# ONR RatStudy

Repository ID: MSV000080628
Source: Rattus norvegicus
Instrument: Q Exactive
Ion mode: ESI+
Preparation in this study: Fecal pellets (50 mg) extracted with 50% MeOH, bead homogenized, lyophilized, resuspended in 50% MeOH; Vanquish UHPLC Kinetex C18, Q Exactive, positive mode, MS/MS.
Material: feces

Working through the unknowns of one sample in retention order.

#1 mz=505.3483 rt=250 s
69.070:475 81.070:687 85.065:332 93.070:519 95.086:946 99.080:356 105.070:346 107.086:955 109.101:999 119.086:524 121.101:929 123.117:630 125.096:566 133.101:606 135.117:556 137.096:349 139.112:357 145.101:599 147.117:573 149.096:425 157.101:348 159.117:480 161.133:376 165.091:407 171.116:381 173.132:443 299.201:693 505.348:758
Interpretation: By mass alone: 173.132 C13H17+, 161.133 C12H17+, 159.117 C12H15+, 157.101 C12H13+, 147.117 C11H15+, 145.101 C11H13+, 135.117 C10H15+, 133.101 C10H13+, 123.117 C9H15+, 119.086 C9H11+, 109.101 C8H13+, 107.086 C8H11+, 105.070 C8H9+, 95.086 C7H11+, 93.070 C7H9+, 81.070 C6H9+, 69.070 C5H9+. Formula candidates: C25H49N2O8+ (score 0.16, explains 95%). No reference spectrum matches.

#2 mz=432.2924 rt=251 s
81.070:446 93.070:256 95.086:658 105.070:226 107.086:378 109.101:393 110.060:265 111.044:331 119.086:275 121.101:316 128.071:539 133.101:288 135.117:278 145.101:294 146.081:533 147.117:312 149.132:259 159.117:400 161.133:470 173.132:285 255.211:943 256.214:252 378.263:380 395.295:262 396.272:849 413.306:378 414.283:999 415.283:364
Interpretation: Mass differences fit H2O to 414.283, 2 H2O to 396.272, 3 H2O to 378.263. Formula candidates: C22H42NO7+ (score 0.62, explains 91%). If right, neutral C22H41NO7, [M+H]+. Assuming C22H42NO7+: fragments: 414.283 C22H40NO6+, 396.272 C22H38NO5+, 378.263 C22H36NO4+, 255.211 C19H27+, 173.132 C13H17+, 161.133 C12H17+, 159.117 C12H15+, 149.132 C11H17+, 147.117 C11H15+, 146.081 C6H12NO3+, 145.101 C11H13+, 135.117 C10H15+, 133.101 C10H13+, 128.071 C6H10NO2+, 119.086 C9H11+, 111.044 C6H7O2+, 110.060 C6H8NO+, 109.101 C8H13+, 107.086 C8H11+, 105.070 C8H9+, 95.086 C7H11+, 93.070 C7H9+, 81.070 C6H9+. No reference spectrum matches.

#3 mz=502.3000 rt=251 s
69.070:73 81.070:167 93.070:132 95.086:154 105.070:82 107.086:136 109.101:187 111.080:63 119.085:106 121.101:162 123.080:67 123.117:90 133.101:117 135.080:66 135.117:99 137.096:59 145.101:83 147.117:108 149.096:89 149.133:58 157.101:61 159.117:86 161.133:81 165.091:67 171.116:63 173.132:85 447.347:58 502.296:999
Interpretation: By mass alone: 173.132 C13H17+, 161.133 C12H17+, 159.117 C12H15+, 157.101 C12H13+, 149.133 C11H17+, 147.117 C11H15+, 145.101 C11H13+, 135.117 C10H15+, 133.101 C10H13+, 123.117 C9H15+, 119.085 C9H11+, 109.101 C8H13+, 107.086 C8H11+, 105.070 C8H9+, 95.086 C7H11+, 93.070 C7H9+, 81.070 C6H9+, 69.070 C5H9+. Formula candidates: C25H44NO9+ (score 0.39, explains 100%). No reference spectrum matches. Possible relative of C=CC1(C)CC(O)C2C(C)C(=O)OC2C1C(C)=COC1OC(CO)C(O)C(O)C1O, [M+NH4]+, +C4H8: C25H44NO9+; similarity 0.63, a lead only.

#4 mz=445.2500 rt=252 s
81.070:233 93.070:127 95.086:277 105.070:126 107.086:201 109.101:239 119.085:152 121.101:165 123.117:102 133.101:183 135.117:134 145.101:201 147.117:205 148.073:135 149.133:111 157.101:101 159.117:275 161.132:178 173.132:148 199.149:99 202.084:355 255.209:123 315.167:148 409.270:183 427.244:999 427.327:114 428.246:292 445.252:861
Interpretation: By mass alone: 173.132 C13H17+, 161.132 C12H17+, 159.117 C12H15+, 157.101 C12H13+, 149.133 C11H17+, 147.117 C11H15+, 145.101 C11H13+, 135.117 C10H15+, 133.101 C10H13+, 123.117 C9H15+, 119.085 C9H11+, 109.101 C8H13+, 107.086 C8H11+, 105.070 C8H9+, 95.086 C7H11+, 93.070 C7H9+, 81.070 C6H9+. No formula scored well. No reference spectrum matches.

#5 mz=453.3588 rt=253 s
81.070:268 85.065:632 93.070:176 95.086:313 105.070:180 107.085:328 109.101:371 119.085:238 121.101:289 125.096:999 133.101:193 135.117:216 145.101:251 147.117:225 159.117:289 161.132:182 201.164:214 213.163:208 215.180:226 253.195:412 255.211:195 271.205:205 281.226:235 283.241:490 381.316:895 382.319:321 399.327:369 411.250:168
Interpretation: [M+H]+ of C27H48O5; a weak lead is 5beta-Bufol, CC(CCCC(C)(O)CO)C1CCC2C3C(O)CC4CC(O)CCC4(C)C3CC(O)C12C or something close to it. Likely class: Steroids and steroid derivatives.
Peak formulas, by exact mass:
- 81.070: C6H9+
- 85.065: C5H9O+
- 93.070: C7H9+
- 95.086: C7H11+
- 105.070: C8H9+
- 107.085: C8H11+
- 109.101: C8H13+
- 119.085: C9H11+
- 125.096: C8H13O+
- 133.101: C10H13+
- 135.117: C10H15+
- 145.101: C11H13+
- 147.117: C11H15+
- 159.117: C12H15+
- 161.132: C12H17+
- 201.164: C15H21+
- 213.163: C16H21+
- 215.180: C16H23+
- 381.316: C27H41O+ (loss of H8O4)
- 399.327: C27H43O2+ (loss of 3 H2O)

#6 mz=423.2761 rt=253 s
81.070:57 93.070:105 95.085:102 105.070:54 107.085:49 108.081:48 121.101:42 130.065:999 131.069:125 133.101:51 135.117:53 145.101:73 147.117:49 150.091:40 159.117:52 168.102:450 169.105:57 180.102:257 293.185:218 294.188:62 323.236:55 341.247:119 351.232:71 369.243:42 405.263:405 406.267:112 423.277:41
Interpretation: Ion formula probably C24H39O6+. A better scan would help confirm this. Some main peaks are unassigned, so the spectrum may be mixed.

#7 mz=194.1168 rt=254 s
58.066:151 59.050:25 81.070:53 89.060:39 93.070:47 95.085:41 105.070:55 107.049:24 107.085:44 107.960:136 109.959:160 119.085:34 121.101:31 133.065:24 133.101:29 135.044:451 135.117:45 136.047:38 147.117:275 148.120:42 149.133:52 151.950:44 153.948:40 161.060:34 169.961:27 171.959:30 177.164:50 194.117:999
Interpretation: C11H16NO2+; most likely C11H15NO2 as [M+H]+. No structure assigned.
Peak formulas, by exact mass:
- 58.066: C3H8N+
- 59.050: C3H7O+
- 81.070: C6H9+
- 93.070: C7H9+
- 95.085: C7H11+ (loss of C4H5NO2)
- 105.070: C8H9+ (loss of C3H7NO2)
- 107.049: C7H7O+ (loss of C4H9NO)
- 107.085: C8H11+ (loss of C3H5NO2)
- 119.085: C9H11+ (loss of C2H5NO2)
- 133.065: C9H9O+ (loss of C2H7NO)
- 133.101: C10H13+ (loss of CH3NO2)
- 135.044: C8H7O2+ (loss of C3H9N)
- 135.117: C10H15+ (loss of CHNO2)
- 194.117: C11H16NO2+ (precursor)

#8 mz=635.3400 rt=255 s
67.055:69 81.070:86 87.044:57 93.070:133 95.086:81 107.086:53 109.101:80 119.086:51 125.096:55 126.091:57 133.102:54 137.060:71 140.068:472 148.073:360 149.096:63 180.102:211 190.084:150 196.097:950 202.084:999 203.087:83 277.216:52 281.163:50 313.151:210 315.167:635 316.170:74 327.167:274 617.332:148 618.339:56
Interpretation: Ion formula probably C33H48N4NaO7+.
Peak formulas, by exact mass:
- 67.055: C5H7+
- 81.070: C6H9+
- 87.044: C4H7O2+
- 93.070: C7H9+
- 95.086: C7H11+
- 107.086: C8H11+
- 109.101: C8H13+
- 119.086: C9H11+
- 125.096: C8H13O+
- 126.091: C7H12NO+
- 133.102: C10H13+
- 137.060: C8H9O2+
- 140.068: C5H11NNaO2+
- 148.073: C7H11NNaO+
- 149.096: C10H13O+
- 180.102: C10H14NO2+
- 196.097: C10H14NO3+
- 617.332: C33H46N4NaO6+ (loss of H2O)

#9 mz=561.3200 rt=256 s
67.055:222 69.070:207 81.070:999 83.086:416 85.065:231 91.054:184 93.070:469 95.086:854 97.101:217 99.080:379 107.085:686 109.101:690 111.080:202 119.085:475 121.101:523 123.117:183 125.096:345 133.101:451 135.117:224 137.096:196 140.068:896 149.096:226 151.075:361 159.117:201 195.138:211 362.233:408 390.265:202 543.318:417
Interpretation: By mass alone: 159.117 C12H15+, 135.117 C10H15+, 133.101 C10H13+, 123.117 C9H15+, 119.085 C9H11+, 109.101 C8H13+, 107.085 C8H11+, 97.101 C7H13+, 95.086 C7H11+, 93.070 C7H9+, 91.054 C7H7+, 83.086 C6H11+, 81.070 C6H9+, 69.070 C5H9+, 67.055 C5H7+. No formula scored well. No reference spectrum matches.

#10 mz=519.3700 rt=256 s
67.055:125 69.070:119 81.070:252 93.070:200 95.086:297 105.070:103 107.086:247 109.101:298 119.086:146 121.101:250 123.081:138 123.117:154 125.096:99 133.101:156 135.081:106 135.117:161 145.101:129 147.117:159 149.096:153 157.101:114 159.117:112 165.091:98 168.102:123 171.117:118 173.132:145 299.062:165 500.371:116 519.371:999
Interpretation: By mass alone: 173.132 C13H17+, 171.117 C13H15+, 159.117 C12H15+, 157.101 C12H13+, 147.117 C11H15+, 145.101 C11H13+, 135.117 C10H15+, 133.101 C10H13+, 123.117 C9H15+, 119.086 C9H11+, 109.101 C8H13+, 107.086 C8H11+, 105.070 C8H9+, 95.086 C7H11+, 93.070 C7H9+, 81.070 C6H9+, 69.070 C5H9+, 67.055 C5H7+. No formula scored well. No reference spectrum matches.

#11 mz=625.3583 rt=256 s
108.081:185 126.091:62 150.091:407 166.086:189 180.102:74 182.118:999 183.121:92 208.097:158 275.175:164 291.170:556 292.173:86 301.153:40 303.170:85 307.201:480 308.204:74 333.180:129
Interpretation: Ion formula probably C34H49N4O7+.
Peak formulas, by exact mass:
- 108.081: C7H10N+
- 126.091: C7H12NO+
- 150.091: C9H12NO+
- 166.086: C9H12NO2+
- 180.102: C10H14NO2+
- 182.118: C10H16NO2+
- 208.097: C11H14NO3+
- 275.175: C16H23N2O2+
- 291.170: C16H23N2O3+
- 301.153: C17H21N2O3+
- 303.170: C17H23N2O3+
- 307.201: C17H27N2O3+
- 333.180: C18H25N2O4+

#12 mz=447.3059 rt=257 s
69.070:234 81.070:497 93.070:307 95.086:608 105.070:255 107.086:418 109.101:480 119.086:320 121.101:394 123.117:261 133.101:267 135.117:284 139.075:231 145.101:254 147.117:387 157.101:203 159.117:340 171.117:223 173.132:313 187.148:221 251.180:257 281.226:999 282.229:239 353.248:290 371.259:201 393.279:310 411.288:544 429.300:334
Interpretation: By mass alone: 173.132 C13H17+, 171.117 C13H15+, 159.117 C12H15+, 157.101 C12H13+, 147.117 C11H15+, 145.101 C11H13+, 135.117 C10H15+, 133.101 C10H13+, 123.117 C9H15+, 119.086 C9H11+, 109.101 C8H13+, 107.086 C8H11+, 105.070 C8H9+, 95.086 C7H11+, 93.070 C7H9+, 81.070 C6H9+, 69.070 C5H9+. No formula scored well. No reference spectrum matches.

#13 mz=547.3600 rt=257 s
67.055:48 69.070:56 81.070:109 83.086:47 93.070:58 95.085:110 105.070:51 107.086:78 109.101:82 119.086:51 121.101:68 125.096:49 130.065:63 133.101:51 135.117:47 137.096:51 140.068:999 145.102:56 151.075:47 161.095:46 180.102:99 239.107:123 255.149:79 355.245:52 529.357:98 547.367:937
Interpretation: By mass alone: 145.102 C11H13+, 133.101 C10H13+, 130.065 C9H8N+, 119.086 C9H11+, 109.101 C8H13+, 107.086 C8H11+, 105.070 C8H9+, 95.085 C7H11+, 93.070 C7H9+, 81.070 C6H9+, 69.070 C5H9+. No formula scored well. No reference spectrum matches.

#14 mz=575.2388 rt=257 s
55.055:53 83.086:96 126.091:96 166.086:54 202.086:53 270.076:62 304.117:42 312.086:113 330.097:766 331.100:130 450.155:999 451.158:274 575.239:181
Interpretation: By mass alone: 83.086 C6H11+, 55.055 C4H7+. No formula scored well. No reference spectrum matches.

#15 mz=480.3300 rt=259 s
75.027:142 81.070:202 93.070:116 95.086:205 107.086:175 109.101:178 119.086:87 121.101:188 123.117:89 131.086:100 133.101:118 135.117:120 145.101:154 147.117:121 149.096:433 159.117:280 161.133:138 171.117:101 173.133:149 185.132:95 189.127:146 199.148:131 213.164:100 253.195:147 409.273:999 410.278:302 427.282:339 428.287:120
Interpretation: C27H46NO6+; most likely C27H42O6 as [M+NH4]+. No structure assigned. A better scan would help confirm this.
Peak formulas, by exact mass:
- 81.070: C6H9+
- 93.070: C7H9+
- 95.086: C7H11+
- 107.086: C8H11+
- 109.101: C8H13+
- 119.086: C9H11+
- 123.117: C9H15+
- 131.086: C10H11+
- 133.101: C10H13+
- 135.117: C10H15+
- 145.101: C11H13+
- 147.117: C11H15+
- 149.096: C10H13O+
- 159.117: C12H15+
- 161.133: C12H17+
- 171.117: C13H15+
- 173.133: C13H17+
- 185.132: C14H17+
- 189.127: C13H17O+
- 199.148: C15H19+
- 213.164: C16H21+
- 253.195: C19H25+
- 409.273: C27H37O3+ (loss of H9NO3)
- 427.282: C27H39O4+ (loss of 2 H2O + NH3)

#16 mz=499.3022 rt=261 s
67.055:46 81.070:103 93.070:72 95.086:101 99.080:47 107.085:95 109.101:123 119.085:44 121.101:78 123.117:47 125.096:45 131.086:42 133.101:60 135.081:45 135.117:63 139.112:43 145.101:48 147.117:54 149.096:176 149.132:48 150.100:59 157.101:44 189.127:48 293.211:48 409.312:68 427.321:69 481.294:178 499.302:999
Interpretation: C28H44NaO6+; most likely C28H44O6 as [M+Na]+. No structure assigned.
Peak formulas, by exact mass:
- 67.055: C5H7+
- 81.070: C6H9+
- 93.070: C7H9+
- 95.086: C7H11+
- 99.080: C6H11O+
- 107.085: C8H11+
- 109.101: C8H13+
- 119.085: C9H11+
- 123.117: C9H15+
- 125.096: C8H13O+
- 131.086: C10H11+
- 133.101: C10H13+
- 135.081: C9H11O+
- 135.117: C10H15+
- 139.112: C9H15O+
- 145.101: C11H13+
- 147.117: C11H15+
- 149.096: C10H13O+
- 149.132: C11H17+
- 157.101: C12H13+
- 189.127: C13H17O+
- 293.211: C18H29O3+
- 481.294: C28H42NaO5+ (loss of H2O)
- 499.302: C28H44NaO6+ (precursor)

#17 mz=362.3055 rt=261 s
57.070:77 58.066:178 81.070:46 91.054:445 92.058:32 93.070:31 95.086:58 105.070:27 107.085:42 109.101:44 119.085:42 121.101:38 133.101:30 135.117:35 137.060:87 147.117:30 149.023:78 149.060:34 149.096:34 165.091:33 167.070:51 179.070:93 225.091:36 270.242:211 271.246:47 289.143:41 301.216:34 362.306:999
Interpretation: Likely C[N+](C)(CCCCCCCCCCCCCC(=O)O)Cc1ccccc1 or a close isomer (C23H40NO2, [M]+). Likely class: Benzene and substituted derivatives.
Structure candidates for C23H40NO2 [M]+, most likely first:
- C[N+](C)(CCCCCCCCCCCCCC(=O)O)Cc1ccccc1: 0.74
- not listed: 0.26
Peak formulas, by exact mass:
- 57.070: C4H9+
- 58.066: C3H8N+
- 81.070: C6H9+
- 91.054: C7H7+
- 93.070: C7H9+
- 95.086: C7H11+
- 105.070: C8H9+
- 107.085: C8H11+
- 109.101: C8H13+
- 119.085: C9H11+
- 133.101: C10H13+
- 135.117: C10H15+
- 137.060: C8H9O2+
- 147.117: C11H15+
- 149.060: C9H9O2+
- 149.096: C10H13O+
- 165.091: C10H13O2+
- 270.242: C16H32NO2+ (loss of C7H8)
- 362.306: C23H40NO2+ (precursor)

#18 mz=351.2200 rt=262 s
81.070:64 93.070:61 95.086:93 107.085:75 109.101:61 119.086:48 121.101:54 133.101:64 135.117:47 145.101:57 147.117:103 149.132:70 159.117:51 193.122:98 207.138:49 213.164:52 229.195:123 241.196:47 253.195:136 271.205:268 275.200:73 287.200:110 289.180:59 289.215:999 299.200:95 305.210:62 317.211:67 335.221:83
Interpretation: By mass alone: 159.117 C12H15+, 149.132 C11H17+, 147.117 C11H15+, 145.101 C11H13+, 133.101 C10H13+, 109.101 C8H13+, 107.085 C8H11+, 95.086 C7H11+, 93.070 C7H9+, 81.070 C6H9+. No formula scored well. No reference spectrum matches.

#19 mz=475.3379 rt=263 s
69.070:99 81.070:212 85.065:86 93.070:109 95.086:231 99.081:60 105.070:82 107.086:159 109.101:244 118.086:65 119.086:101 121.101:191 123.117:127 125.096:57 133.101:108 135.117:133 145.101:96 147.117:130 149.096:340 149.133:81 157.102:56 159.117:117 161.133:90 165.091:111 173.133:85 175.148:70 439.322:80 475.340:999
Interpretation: Ion formula probably C29H47O5+.
Peak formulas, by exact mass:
- 69.070: C5H9+
- 81.070: C6H9+
- 85.065: C5H9O+
- 93.070: C7H9+
- 95.086: C7H11+
- 99.081: C6H11O+
- 105.070: C8H9+
- 107.086: C8H11+
- 109.101: C8H13+
- 119.086: C9H11+
- 123.117: C9H15+
- 125.096: C8H13O+
- 133.101: C10H13+
- 135.117: C10H15+
- 145.101: C11H13+
- 147.117: C11H15+
- 149.096: C10H13O+
- 149.133: C11H17+
- 157.102: C12H13+
- 159.117: C12H15+
- 161.133: C12H17+
- 165.091: C10H13O2+
- 173.133: C13H17+
- 175.148: C13H19+
- 439.322: C29H43O3+ (loss of 2 H2O)
- 475.340: C29H47O5+ (precursor)
